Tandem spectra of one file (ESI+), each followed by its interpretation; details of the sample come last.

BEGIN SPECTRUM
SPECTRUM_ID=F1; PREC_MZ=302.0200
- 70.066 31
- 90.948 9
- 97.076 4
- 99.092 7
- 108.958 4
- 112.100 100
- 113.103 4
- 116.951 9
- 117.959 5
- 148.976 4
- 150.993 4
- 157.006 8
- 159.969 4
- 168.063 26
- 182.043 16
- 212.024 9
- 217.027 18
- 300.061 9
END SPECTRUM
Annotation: By mass alone: 99.092 C5H11N2+, 70.066 C4H8N+. Often a marker: 70.066 (proline immonium); isomers are possible. tR 2.9 min.

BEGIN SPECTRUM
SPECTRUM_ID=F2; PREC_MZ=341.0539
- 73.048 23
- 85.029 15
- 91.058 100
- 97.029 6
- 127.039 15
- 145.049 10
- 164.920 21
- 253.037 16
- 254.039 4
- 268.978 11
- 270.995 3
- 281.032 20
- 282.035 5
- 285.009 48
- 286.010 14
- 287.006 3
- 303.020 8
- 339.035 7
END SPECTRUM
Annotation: By mass alone: 127.039 C6H7O3+, 97.029 C5H5O2+, 85.029 C4H5O2+. tR 2.9 min.

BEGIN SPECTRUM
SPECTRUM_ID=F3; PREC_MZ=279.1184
- 56.050 3
- 57.071 3
- 58.066 3
- 74.061 5 [C3H8NO+]
- 88.040 2
- 100.076 10 [C5H10NO+ (C5H9NO6 lost)]
- 102.055 4
- 114.055 3
- 118.086 32 [C5H12NO2+ (C5H7NO5 lost)]
- 128.071 3
- 132.066 29 [C5H10NO3+ (*CN(CCO)CC(=O)O)]
- 146.081 100 [C6H12NO3+ (*CCN(CCO)CC(=O)O)]
- 147.085 7
- 149.023 54 [C8H5O3+ (C2H14N2O4 lost)]
- 150.026 5
- 160.060 40 [C6H10NO4+ (*CCN(CC(=O)O)CC(=O)O)]
- 161.064 3
- 164.920 23
END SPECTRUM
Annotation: Likely Hydroxyethylethylenediaminetriacetic acid, O=C(O)CN(CCO)CCN(CC(=O)O)CC(=O)O (C10H18N2O7, [M+H]+). Likely class: Carboxylic acids and derivatives. tR 2.8 min.
Ranked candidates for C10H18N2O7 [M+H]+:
- Hydroxyethylethylenediaminetriacetic acid, O=C(O)CN(CCO)CCN(CC(=O)O)CC(=O)O: 0.78
- something else: 0.22

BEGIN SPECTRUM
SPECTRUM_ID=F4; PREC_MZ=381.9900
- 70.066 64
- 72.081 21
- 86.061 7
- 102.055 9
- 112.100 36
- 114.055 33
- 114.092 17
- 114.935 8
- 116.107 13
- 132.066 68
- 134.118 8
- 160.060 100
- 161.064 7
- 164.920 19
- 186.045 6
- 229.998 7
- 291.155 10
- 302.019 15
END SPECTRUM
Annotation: By mass alone: 134.118 C6H16NO2+, 132.066 C5H10NO3+, 116.107 C6H14NO+, 114.092 C6H12NO+, 114.055 C5H8NO2+, 102.055 C4H8NO2+, 86.061 C4H8NO+, 72.081 C4H10N+, 70.066 C4H8N+. Often a marker: 70.066 (proline immonium); isomers are possible. tR 2.9 min.

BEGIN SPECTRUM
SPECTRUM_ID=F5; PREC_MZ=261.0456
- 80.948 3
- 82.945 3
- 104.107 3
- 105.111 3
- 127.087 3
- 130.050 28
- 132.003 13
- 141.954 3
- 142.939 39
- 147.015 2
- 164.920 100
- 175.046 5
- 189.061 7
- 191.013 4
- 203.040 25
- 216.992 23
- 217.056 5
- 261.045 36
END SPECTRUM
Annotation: Mass differences fit C5H7NO3 to 132.003. tR 2.9 min.

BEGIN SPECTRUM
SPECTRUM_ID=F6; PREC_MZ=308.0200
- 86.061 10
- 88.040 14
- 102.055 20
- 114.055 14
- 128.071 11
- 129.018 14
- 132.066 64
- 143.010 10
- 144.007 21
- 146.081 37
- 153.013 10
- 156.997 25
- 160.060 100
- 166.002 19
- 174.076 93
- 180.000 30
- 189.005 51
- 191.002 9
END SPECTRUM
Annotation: By mass alone: 128.071 C6H10NO2+, 114.055 C5H8NO2+, 102.055 C4H8NO2+, 88.040 C3H6NO2+, 86.061 C4H8NO+. tR 3.2 min.

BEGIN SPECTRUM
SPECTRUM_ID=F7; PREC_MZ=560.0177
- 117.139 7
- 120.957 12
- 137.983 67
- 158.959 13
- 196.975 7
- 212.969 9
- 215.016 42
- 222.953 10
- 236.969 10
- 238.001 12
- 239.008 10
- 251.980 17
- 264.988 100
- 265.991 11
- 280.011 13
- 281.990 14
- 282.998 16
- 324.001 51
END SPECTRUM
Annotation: By mass alone: 117.139 C6H17N2+. tR 3.2 min.

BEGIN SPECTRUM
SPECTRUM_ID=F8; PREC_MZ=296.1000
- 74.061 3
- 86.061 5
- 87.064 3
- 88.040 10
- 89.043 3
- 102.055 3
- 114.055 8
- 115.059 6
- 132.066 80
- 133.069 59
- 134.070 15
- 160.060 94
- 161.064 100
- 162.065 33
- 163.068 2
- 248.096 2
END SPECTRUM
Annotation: By mass alone: 132.066 C5H10NO3+, 114.055 C5H8NO2+, 88.040 C3H6NO2+, 86.061 C4H8NO+. tR 3.2 min.

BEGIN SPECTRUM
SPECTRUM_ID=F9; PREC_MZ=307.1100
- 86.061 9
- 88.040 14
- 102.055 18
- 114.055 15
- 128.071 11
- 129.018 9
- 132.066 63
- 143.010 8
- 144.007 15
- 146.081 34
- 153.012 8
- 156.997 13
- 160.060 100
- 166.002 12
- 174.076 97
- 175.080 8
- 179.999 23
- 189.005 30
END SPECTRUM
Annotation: By mass alone: 132.066 C5H10NO3+, 128.071 C6H10NO2+, 114.055 C5H8NO2+, 102.055 C4H8NO2+, 88.040 C3H6NO2+, 86.061 C4H8NO+. tR 3.0 min.

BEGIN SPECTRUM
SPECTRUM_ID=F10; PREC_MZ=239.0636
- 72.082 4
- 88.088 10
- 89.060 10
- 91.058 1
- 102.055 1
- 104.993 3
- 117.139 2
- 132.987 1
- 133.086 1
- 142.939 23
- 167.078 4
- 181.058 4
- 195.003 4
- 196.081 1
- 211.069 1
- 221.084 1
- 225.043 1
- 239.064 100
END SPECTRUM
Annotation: Composition C8H12N2NaO5+; not identified further. This ion alone may not settle the call. tR 2.8 min.

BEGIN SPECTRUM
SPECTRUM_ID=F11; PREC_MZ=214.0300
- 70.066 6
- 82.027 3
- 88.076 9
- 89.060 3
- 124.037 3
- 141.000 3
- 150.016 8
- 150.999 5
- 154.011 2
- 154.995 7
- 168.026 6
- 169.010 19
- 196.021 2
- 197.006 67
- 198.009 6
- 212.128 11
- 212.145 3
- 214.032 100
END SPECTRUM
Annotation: Mass differences fit NH3 to 197.006, CH3NO to 169.010. tR 2.9 min.

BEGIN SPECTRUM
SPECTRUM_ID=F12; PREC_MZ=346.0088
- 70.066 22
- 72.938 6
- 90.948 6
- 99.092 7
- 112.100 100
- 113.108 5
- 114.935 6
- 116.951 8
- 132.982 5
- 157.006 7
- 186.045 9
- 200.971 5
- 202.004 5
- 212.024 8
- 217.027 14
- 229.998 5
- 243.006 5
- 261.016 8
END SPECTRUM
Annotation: Probably not a sample metabolite as such: iron adduct ion, FeC10H14N2O8+. tR 3.2 min.

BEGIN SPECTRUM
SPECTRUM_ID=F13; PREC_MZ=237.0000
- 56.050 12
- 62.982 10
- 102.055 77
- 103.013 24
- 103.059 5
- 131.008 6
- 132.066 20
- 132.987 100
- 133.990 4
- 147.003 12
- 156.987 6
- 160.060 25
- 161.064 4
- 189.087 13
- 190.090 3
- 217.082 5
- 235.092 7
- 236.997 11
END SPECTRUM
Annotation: No annotation. tR 3.0 min.

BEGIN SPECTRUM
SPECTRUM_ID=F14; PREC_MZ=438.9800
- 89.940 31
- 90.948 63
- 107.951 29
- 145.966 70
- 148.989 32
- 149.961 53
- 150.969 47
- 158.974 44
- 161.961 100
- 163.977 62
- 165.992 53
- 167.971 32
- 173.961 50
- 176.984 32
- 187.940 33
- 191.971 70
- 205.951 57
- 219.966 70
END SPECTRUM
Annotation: Likely inorganic or metal-containing ion. tR 3.1 min.

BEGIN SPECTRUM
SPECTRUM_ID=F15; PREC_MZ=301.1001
- 80.948 2
- 102.092 8 [C5H12NO+ (C5H6NNaO6 lost)]
- 112.100 3
- 122.021 1
- 138.052 1
- 142.047 1 [C4H9NNaO3+ (C6H9NO4 lost)]
- 146.081 4 [C6H12NO3+ (C4H6NNaO4 lost)]
- 154.011 1
- 168.063 29 [C6H11NNaO3+ (C4H7NO4 lost)]
- 169.066 2
- 182.042 20 [C6H9NNaO4+ (C4H9NO3 lost)]
- 183.046 1
- 225.084 1
- 243.095 10
- 283.029 1
- 283.089 3
- 299.062 5
- 301.100 100 [C10H18N2NaO7+ (precursor)]
END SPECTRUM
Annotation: Tentatively Hydroxyethylethylenediaminetriacetic acid, O=C(O)CN(CCO)CCN(CC(=O)O)CC(=O)O (C10H18N2O7, [M+Na]+). Likely class: Carboxylic acids and derivatives. tR 2.9 min.
Ranked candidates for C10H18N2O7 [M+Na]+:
- Hydroxyethylethylenediaminetriacetic acid, O=C(O)CN(CCO)CCN(CC(=O)O)CC(=O)O: 0.60
- O=CC(O)N(CCN(CCO)CC(=O)O)CC(=O)O: 0.09
- something else: 0.31

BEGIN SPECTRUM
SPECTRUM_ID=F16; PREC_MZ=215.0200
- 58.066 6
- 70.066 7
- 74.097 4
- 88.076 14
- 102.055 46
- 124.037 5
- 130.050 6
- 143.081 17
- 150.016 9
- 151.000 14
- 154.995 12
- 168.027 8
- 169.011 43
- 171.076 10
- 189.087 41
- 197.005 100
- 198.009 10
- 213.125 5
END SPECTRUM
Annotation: Not annotated. tR 3.0 min.

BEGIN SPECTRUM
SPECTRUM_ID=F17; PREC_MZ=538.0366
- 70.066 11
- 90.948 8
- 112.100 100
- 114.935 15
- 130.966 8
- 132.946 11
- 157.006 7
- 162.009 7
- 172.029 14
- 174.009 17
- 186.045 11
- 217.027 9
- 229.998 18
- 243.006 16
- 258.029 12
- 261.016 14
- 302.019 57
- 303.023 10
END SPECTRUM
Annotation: By mass alone: 70.066 C4H8N+. tR 3.2 min.

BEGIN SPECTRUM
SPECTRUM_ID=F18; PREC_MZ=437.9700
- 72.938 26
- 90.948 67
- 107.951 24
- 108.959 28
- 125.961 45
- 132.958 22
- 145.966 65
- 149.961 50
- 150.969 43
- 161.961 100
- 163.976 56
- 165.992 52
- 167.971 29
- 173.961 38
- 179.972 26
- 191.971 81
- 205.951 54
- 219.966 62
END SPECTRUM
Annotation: Likely inorganic or metal-containing ion. tR 3.0 min.

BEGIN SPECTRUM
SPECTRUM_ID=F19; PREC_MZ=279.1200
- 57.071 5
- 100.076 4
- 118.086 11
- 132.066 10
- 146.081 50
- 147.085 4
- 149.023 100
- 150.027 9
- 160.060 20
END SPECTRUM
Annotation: By mass alone: 132.066 C5H10NO3+, 118.086 C5H12NO2+. tR 3.3 min.

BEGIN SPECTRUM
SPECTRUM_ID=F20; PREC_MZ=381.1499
- 58.066 9 [C3H8N+]
- 70.066 72 [C4H8N+]
- 72.081 34 [C4H10N+]
- 86.061 19 [C4H8NO+]
- 88.040 9 [C3H6NO2+]
- 102.055 21 [C4H8NO2+]
- 112.100 69
- 114.055 44 [C5H8NO2+]
- 114.092 16 [C6H12NO+]
- 116.107 14 [C6H14NO+]
- 132.066 100 [C5H10NO3+]
- 134.118 7 [C6H16NO2+]
- 160.060 96 [C6H10NO4+]
- 161.064 8
- 164.920 17
- 217.027 11
- 243.006 9
- 302.019 9
END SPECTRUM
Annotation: Tentatively EGTA, O=C(O)CN(CCOCCOCCN(CC(=O)O)CC(=O)O)CC(=O)O (C14H24N2O10, [M+H]+). tR 2.9 min.
Ranked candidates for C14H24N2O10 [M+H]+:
- EGTA, O=C(O)CN(CCOCCOCCN(CC(=O)O)CC(=O)O)CC(=O)O: 0.53
- CCN(CC(=O)O)C(OCCOC(C(=O)O)N(CC)CC(=O)O)C(=O)O: 0.05
- CC(OCCN(CC(=O)O)CC(=O)O)OCCN(CC(=O)O)CC(=O)O: 0.05
- C=C(OO)N(CCOCCOCCN(CC(=O)O)CC(=O)O)C(=C)OO: 0.03
- O=C(O)CN(CCN(CC(=O)OCCO)CC(=O)OCCO)CC(=O)O: 0.03
- something else: 0.31

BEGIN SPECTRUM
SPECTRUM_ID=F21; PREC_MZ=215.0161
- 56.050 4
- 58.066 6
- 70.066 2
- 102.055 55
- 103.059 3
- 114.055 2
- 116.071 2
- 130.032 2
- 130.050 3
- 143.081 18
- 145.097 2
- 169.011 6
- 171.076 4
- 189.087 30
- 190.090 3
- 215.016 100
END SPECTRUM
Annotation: Composition C6H8NaO7+; not identified further. This ion alone may not settle the call. Some main peaks are unassigned, so the spectrum may be mixed. tR 3.2 min.

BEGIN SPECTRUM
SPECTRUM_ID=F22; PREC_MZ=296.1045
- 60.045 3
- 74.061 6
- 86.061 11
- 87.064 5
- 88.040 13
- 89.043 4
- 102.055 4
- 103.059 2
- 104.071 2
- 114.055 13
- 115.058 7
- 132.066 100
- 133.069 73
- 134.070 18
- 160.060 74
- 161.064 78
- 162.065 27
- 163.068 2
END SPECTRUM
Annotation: By mass alone: 132.066 C5H10NO3+, 114.055 C5H8NO2+, 88.040 C3H6NO2+, 86.061 C4H8NO+, 74.061 C3H8NO+. tR 3.0 min.

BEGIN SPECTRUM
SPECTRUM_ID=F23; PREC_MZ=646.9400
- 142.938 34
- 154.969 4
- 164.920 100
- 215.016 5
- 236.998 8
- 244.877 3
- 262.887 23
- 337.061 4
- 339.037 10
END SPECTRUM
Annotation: Likely inorganic or metal-containing ion. tR 3.1 min.

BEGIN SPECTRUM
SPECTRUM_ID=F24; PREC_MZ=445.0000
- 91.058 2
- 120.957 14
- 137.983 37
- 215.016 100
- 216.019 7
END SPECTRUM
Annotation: Formula candidates: C11H11N4NaO12P+ 0.20. tR 3.3 min.

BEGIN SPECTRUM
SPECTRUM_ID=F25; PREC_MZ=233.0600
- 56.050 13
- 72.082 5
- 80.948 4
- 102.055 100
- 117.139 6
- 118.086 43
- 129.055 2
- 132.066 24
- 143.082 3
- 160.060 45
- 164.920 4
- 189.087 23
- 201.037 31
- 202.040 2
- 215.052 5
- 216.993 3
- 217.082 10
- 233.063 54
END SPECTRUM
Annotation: By mass alone: 132.066 C5H10NO3+, 118.086 C5H12NO2+, 102.055 C4H8NO2+. tR 2.8 min.

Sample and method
Sample origin: Theonella swinhoei
Acquired on: Q Exactive
Preparation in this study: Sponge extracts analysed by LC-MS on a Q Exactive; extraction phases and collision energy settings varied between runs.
Title: Theonella swinhoei (white chemotype)
